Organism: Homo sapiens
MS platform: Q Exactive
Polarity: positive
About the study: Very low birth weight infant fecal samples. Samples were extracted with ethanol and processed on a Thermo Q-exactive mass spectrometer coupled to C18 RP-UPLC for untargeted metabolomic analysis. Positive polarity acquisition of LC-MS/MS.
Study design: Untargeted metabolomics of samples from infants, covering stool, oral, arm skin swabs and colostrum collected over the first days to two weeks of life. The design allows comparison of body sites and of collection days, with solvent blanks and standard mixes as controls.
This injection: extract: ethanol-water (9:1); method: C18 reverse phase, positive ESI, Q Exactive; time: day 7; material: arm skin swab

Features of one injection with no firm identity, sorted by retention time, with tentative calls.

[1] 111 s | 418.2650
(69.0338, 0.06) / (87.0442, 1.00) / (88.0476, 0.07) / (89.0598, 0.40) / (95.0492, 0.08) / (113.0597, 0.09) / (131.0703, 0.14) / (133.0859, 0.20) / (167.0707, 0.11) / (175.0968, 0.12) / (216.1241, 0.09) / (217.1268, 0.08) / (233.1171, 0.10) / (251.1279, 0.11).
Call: Ion C17H40NO10+, likely [M+NH4]+ of C17H36O10; structure open. A better scan would help confirm this.
Ranked candidates for C17H36O10 [M+NH4]+: COC(O)COCCOCCOCCOCCOCCOCCOCCO: 0.12 | not listed: 0.88

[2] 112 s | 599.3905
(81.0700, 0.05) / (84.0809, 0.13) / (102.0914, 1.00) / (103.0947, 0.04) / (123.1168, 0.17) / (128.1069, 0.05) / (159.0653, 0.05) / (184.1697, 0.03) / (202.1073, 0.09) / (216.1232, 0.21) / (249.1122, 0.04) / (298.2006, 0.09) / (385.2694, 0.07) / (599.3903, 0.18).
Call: Formula candidates: C31H55N2O9+, score 0.10. By mass alone: 123.1168 C9H15+, 84.0809 C5H10N+, 81.0700 C6H9+.

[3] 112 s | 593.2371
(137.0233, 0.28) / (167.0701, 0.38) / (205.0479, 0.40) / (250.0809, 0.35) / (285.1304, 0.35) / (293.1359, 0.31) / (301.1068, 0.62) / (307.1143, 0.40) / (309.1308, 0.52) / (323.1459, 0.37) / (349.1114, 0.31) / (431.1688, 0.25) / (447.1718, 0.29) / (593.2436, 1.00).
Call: Best ion formula, uncertain: C24H42NaO15+. Another ion of the same compound would help confirm this.

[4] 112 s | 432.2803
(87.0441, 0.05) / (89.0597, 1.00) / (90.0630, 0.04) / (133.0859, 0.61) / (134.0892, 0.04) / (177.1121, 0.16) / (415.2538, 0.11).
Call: Assigned ions: 177.1121 C8H17O4+, 133.0859 C6H13O3+, 89.0597 C4H9O2+. [M+NH4]+ of C18H38O10, probably Nonaethylene glycol, OCCOCCOCCOCCOCCOCCOCCOCCOCCO. Likely class: Organooxygen compounds.
Ranked candidates for C18H38O10 [M+NH4]+: Nonaethylene glycol, OCCOCCOCCOCCOCCOCCOCCOCCOCCO: 0.88 | not listed: 0.12

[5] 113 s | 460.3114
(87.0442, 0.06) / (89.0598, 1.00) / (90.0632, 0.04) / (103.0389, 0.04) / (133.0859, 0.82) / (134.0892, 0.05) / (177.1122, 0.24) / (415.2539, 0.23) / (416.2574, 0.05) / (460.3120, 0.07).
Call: Peaks explained: 133.0859 C6H13O3+, 89.0598 C4H9O2+. [M+NH4]+ of C20H42O10; best candidate, uncertain: PEG-10EO, CCOCCOCCOCCOCCOCCOCCOCCOCCOCCO.
Ranked candidates for C20H42O10 [M+NH4]+: PEG-10EO, CCOCCOCCOCCOCCOCCOCCOCCOCCOCCO: 0.55 | not listed: 0.45

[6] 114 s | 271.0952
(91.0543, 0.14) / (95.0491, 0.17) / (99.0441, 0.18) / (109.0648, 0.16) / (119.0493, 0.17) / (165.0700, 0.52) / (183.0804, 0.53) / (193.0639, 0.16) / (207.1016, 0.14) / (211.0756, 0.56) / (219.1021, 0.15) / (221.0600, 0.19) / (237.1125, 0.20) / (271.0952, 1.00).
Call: Fragment formulas: 211.0756 C14H11O2+, 183.0804 C13H11O+. Ion C16H15O4+, likely [M+H]+ of C16H14O4; structure open. Likely class: Stilbenes.
Ranked candidates for C16H14O4 [M+H]+: COc1cc(C=Cc2ccc(O)c(C=O)c2)ccc1O: 0.12 | COc1cc(C=Cc2ccc(O)cc2)cc(C=O)c1O (in silico): 0.05 | not listed: 0.83

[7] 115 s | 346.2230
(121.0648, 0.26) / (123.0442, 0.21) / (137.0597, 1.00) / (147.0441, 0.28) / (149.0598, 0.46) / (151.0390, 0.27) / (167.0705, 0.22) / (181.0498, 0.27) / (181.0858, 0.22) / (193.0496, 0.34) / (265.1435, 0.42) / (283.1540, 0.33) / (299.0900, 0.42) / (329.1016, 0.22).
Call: Fragments: 283.1540 C15H23O5+, 265.1435 C15H21O4+, 149.0598 C9H9O2+, 137.0597 C8H9O2+. Ion C17H32NO6+, likely [M+NH4]+ of C17H28O6; structure open.

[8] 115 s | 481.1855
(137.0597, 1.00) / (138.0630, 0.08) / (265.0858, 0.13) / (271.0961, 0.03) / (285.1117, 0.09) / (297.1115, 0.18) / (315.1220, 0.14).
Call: Fragments: 315.1220 C18H19O5+, 297.1115 C18H17O4+, 285.1117 C17H17O4+, 265.0858 C17H13O3+, 137.0597 C8H9O2+. Best ion formula, uncertain: C27H29O8+.
